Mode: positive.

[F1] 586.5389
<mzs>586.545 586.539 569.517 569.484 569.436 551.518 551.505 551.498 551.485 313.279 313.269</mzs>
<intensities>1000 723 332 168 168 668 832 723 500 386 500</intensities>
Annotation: Best ion formula, uncertain: C35H72NO5+. A better scan would help confirm this. Eluted at 13.8 min.

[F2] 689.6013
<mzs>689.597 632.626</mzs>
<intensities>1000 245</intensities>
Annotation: Reads as inorganic or metal-containing ion. Eluted at 15.0 min.

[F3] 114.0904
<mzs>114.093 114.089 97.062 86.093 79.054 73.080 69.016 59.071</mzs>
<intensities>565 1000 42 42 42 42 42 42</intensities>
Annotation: The ion is C6H12NO+. A better scan would help confirm this. Eluted at 18.0 min.

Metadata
Organism: Homo sapiens
Preparation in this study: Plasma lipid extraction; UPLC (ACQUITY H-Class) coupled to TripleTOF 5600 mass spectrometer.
Sample metadata: material: plasma; clinical group: cervical cancer
Study: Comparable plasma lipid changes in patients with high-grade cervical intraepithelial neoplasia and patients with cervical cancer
Tags: Cervical cancer, Lipid metabolism
Accession: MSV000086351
